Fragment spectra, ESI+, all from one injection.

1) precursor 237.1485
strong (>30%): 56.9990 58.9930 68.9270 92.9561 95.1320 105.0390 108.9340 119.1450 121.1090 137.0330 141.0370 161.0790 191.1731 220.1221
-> Precursor loses NH3 to 220.1221. No confident formula. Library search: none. RT 3.6 min.

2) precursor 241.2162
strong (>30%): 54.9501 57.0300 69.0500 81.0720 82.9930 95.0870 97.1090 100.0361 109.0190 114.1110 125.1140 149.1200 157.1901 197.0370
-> Tentative composition C15H29O2+. Some main peaks are unassigned, so the spectrum may be mixed. RT 3.6 min.

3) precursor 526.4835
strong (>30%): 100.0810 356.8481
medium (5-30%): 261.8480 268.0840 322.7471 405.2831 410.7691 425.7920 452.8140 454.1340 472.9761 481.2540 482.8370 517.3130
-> Tentative composition C32H64NO4+. Some main peaks are unassigned, so the spectrum may be mixed. RT 3.5 min.

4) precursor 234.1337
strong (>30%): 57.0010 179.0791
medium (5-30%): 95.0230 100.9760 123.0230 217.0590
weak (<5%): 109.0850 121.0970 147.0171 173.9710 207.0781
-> Tentative composition C10H20NO5+. A better scan would help confirm this. Some main peaks are unassigned, so the spectrum may be mixed. RT 3.6 min.

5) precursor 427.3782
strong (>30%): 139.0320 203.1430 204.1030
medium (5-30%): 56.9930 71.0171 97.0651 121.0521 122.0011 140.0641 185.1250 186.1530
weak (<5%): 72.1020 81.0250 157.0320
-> Ion formula C26H51O4+; adduct and structure open. A better scan would help confirm this. Some main peaks are unassigned, so the spectrum may be mixed. RT 3.6 min.

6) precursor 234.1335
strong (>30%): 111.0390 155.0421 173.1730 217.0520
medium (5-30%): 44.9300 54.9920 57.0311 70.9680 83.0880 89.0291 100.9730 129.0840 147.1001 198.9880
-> Tentative composition C10H20NO5+. A better scan would help confirm this. Some main peaks are unassigned, so the spectrum may be mixed. RT 3.6 min.

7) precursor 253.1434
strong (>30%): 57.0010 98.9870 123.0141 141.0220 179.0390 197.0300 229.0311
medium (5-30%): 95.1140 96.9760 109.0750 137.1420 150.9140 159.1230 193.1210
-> Precursor loses C2H4O2 to 193.1210. No confident formula. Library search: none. RT 3.6 min.

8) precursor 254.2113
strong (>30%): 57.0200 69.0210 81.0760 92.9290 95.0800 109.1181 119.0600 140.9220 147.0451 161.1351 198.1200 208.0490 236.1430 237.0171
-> Tentative composition C15H28NO2+. Some main peaks are unassigned, so the spectrum may be mixed. RT 3.6 min.

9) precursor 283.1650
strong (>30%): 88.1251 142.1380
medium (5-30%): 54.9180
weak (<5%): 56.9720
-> Tentative composition C14H23N2O4+. A better scan would help confirm this. Some main peaks are unassigned, so the spectrum may be mixed. RT 3.6 min.

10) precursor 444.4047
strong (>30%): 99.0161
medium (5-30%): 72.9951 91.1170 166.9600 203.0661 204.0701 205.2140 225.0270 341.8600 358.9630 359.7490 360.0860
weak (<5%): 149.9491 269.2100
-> Tentative composition C26H54NO4+. Some main peaks are unassigned, so the spectrum may be mixed. RT 3.6 min.

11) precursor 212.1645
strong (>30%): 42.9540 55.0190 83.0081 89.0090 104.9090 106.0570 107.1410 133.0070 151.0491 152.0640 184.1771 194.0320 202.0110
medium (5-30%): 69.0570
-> Tentative composition C12H22NO2+. RT 3.6 min.

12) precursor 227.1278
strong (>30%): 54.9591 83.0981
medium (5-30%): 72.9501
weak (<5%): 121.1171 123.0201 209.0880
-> Ion formula C12H19O4+; adduct and structure open. A better scan would help confirm this. Some main peaks are unassigned, so the spectrum may be mixed. RT 3.6 min.

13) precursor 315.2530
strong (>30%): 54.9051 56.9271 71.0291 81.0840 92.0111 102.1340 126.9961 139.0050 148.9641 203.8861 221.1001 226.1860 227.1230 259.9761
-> Tentative composition C18H35O4+. A better scan would help confirm this. Some main peaks are unassigned, so the spectrum may be mixed. RT 3.6 min.

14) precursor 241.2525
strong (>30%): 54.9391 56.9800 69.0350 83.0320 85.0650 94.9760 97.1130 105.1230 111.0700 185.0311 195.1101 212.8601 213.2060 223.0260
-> Tentative composition C16H33O+. Some main peaks are unassigned, so the spectrum may be mixed. RT 3.5 min.

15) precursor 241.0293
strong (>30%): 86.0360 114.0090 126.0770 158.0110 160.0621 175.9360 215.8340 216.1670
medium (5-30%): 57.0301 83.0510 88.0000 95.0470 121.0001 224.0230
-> Tentative composition C12H10NaO2S+. This ion alone may not settle the call. Some main peaks are unassigned, so the spectrum may be mixed. RT 3.5 min.

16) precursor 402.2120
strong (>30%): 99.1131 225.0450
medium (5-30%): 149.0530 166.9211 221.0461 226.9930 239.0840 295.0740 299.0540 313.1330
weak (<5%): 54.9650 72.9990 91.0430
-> Tentative composition C19H32NO8+. A better scan would help confirm this. Some main peaks are unassigned, so the spectrum may be mixed. RT 3.6 min.

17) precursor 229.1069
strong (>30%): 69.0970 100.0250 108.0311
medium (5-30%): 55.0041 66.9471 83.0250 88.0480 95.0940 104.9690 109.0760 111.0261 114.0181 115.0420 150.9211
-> No confident formula. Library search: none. RT 3.6 min.

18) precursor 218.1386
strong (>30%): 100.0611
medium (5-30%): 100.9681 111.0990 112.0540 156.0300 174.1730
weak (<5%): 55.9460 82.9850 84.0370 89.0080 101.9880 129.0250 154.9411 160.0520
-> Tentative composition C10H20NO4+. RT 3.6 min.

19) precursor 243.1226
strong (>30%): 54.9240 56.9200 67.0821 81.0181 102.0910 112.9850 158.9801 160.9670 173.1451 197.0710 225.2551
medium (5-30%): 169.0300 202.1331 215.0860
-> No confident formula. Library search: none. RT 3.6 min.

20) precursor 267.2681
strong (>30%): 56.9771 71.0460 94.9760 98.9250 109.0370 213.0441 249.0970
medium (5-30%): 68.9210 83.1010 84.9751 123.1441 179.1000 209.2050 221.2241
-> No confident formula. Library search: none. RT 3.6 min.

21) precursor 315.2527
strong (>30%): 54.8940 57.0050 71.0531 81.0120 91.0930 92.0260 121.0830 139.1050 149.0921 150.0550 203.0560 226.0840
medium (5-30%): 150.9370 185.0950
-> Tentative composition C18H35O4+. A better scan would help confirm this. Some main peaks are unassigned, so the spectrum may be mixed. RT 3.6 min.

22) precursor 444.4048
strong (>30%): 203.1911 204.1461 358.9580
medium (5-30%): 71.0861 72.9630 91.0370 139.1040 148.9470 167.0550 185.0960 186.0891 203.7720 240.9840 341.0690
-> Tentative composition C26H54NO4+. A better scan would help confirm this. Some main peaks are unassigned, so the spectrum may be mixed. RT 3.6 min.

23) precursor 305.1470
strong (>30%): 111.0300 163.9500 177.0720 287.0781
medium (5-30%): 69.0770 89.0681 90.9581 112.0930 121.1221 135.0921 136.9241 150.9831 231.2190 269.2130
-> Tentative composition C14H22N2NaO4+. A better scan would help confirm this. Some main peaks are unassigned, so the spectrum may be mixed. RT 3.6 min.

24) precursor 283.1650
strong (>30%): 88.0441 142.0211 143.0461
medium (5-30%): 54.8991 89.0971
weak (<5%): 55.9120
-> Tentative composition C14H23N2O4+. A better scan would help confirm this. Some main peaks are unassigned, so the spectrum may be mixed. RT 3.6 min.

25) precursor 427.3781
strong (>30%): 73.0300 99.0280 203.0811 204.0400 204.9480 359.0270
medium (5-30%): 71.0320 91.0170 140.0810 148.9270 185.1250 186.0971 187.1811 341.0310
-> Tentative composition C26H51O4+. A better scan would help confirm this. Some main peaks are unassigned, so the spectrum may be mixed. RT 3.6 min.

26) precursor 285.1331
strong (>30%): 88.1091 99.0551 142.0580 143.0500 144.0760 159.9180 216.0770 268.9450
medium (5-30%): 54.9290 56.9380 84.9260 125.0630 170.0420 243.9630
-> No confident formula. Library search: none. RT 3.6 min.

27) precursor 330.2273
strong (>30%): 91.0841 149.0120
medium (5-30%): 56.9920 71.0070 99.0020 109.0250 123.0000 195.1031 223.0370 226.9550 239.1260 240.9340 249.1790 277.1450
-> Tentative composition C17H32NO5+. Some main peaks are unassigned, so the spectrum may be mixed. RT 3.6 min.

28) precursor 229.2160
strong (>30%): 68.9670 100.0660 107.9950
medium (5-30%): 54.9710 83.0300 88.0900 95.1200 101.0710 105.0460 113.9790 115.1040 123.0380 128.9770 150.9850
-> Tentative composition C14H29O2+. Some main peaks are unassigned, so the spectrum may be mixed. RT 3.6 min.

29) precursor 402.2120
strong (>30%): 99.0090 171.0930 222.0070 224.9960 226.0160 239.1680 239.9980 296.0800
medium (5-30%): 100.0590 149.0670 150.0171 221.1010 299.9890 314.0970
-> Tentative composition C19H32NO8+. A better scan would help confirm this. Some main peaks are unassigned, so the spectrum may be mixed. RT 3.6 min.

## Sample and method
Sample origin: Homo sapiens
Instrument: Orbitrap Eclipse
Preparation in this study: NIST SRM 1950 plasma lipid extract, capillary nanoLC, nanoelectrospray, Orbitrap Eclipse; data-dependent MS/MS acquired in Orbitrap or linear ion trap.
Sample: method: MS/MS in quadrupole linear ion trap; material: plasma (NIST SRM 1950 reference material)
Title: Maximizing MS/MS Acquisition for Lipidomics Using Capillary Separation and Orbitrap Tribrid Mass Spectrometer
Tags: lipidomics, nanoLC, tribrid instrument
MassIVE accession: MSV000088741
